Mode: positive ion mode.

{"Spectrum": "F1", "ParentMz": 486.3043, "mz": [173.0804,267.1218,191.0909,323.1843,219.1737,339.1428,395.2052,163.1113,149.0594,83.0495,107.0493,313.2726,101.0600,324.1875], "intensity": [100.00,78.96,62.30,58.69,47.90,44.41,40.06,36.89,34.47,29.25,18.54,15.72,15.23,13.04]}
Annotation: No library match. Formula: undetermined. Low-mass fragments fit 107.0493 C7H7O+, 101.0600 C5H9O2+, 83.0495 C5H7O+. RT 895 s.

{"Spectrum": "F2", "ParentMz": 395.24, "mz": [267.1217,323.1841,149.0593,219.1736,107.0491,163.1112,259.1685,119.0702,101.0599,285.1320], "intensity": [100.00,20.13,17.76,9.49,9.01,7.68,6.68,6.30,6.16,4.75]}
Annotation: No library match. Formula: undetermined. Low-mass fragments fit 119.0702 C5H11O3+, 101.0599 C5H9O2+. RT 895 s.

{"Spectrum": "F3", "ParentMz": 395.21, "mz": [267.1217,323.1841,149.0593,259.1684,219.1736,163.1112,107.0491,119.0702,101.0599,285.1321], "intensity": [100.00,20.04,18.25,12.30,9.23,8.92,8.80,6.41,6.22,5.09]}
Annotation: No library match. Formula: undetermined. Low-mass fragments fit 119.0702 C5H11O3+, 101.0599 C5H9O2+. RT 897 s.

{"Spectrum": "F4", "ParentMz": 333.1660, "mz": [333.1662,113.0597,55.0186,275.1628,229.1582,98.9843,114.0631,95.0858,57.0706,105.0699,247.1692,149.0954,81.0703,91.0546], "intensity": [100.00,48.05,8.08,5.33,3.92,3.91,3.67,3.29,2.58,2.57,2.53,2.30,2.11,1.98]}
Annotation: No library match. Formula: undetermined. Low-mass fragments fit 113.0597 C6H9O2+, 105.0699 C8H9+, 95.0858 C7H11+, 57.0706 C4H9+, 55.0186 C3H3O+. RT 892 s.

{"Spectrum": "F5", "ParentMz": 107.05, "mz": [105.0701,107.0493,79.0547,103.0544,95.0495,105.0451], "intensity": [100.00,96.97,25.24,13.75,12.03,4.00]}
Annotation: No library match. Formula: undetermined. Low-mass fragments fit 79.0547 C6H7+. RT 892 s.

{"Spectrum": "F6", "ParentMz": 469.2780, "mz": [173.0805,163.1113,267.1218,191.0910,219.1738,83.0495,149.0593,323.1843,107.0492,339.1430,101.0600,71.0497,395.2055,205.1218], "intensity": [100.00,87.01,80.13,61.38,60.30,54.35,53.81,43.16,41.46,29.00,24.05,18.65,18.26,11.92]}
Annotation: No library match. Formula: undetermined. Low-mass fragments fit 107.0492 C7H7O+, 101.0600 C5H9O2+, 83.0495 C5H7O+, 71.0497 C4H7O+. RT 897 s.

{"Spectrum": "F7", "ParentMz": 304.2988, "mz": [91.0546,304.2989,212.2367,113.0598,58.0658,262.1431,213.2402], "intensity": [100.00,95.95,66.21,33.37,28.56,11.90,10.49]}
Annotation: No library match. Formula: undetermined. Low-mass fragments fit 91.0546 C7H7+, 58.0658 C3H8N+. Often a marker: 91.0546 (benzyl or tropylium); isomers are possible. RT 895 s.

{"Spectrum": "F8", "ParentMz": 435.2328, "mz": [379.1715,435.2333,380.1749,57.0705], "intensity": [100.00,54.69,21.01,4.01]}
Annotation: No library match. Formula: undetermined. RT 892 s.

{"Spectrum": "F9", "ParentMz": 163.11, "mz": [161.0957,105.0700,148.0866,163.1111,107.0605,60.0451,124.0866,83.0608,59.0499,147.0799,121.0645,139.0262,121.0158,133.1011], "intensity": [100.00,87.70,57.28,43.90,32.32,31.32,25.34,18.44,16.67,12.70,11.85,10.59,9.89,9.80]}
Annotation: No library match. Formula: undetermined. Low-mass fragments fit 148.0866 C8H10N3+, 133.1011 C10H13+, 124.0866 C6H10N3+, 107.0605 C6H7N2+, 105.0700 C8H9+, 60.0451 C2H6NO+, 59.0499 C3H7O+. RT 893 s.

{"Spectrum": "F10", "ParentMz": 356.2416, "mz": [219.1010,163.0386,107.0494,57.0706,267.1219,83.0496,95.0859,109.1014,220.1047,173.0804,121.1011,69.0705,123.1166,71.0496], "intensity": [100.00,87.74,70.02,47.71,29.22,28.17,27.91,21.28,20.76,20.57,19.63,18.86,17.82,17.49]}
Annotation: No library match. Formula: undetermined. Low-mass fragments fit 123.1166 C9H15+, 121.1011 C9H13+, 109.1014 C8H13+, 107.0494 C7H7O+, 95.0859 C7H11+, 83.0496 C5H7O+, 71.0496 C4H7O+, 69.0705 C5H9+, 57.0706 C4H9+. RT 895 s.

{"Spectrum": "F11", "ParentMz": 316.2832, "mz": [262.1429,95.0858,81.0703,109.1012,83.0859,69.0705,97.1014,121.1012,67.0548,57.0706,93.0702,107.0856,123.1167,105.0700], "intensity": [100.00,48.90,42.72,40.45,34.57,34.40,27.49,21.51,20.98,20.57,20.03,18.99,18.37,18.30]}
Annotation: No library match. Formula: undetermined. Low-mass fragments fit 109.1012 C8H13+, 107.0856 C8H11+, 105.0700 C8H9+, 97.1014 C7H13+, 95.0858 C7H11+, 93.0702 C7H9+, 83.0859 C6H11+, 81.0703 C6H9+, 69.0705 C5H9+, 67.0548 C5H7+, 57.0706 C4H9+. RT 896 s.

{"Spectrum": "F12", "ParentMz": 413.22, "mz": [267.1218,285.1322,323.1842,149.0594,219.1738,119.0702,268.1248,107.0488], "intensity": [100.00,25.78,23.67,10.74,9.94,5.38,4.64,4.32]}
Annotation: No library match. Formula: undetermined. Low-mass fragments fit 119.0702 C5H11O3+. RT 897 s.

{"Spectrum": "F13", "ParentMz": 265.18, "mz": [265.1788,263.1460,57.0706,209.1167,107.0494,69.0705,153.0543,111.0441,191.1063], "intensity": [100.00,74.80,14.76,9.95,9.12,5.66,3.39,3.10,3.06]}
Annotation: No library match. Formula: undetermined. Low-mass fragments fit 107.0494 C7H7O+, 69.0705 C5H9+, 57.0706 C4H9+. RT 888 s.

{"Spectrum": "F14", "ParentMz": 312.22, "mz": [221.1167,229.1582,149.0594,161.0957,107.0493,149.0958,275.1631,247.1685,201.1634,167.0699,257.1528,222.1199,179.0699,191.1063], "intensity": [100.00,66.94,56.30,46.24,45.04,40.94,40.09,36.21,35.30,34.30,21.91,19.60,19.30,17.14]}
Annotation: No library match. Formula: undetermined. Low-mass fragments fit 107.0493 C7H7O+. RT 898 s.

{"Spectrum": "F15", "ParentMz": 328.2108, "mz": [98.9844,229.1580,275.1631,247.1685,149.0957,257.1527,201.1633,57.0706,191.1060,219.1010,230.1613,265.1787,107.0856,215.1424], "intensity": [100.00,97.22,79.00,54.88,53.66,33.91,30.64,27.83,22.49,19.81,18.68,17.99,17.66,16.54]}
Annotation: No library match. Formula: undetermined. Low-mass fragments fit 107.0856 C8H11+, 57.0706 C4H9+. RT 892 s.

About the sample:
Sample origin: Nostoc punctiforme
MS platform: Q Exactive
Preparation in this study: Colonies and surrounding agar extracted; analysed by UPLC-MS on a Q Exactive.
Genotype: wild type
Extract: colony and surrounding agar
Strain: ATCC 29133 (PCC 73102)
Medium: BG110 agar (no nitrogen)
Title: Nostoc punctiforme ATCC 29133
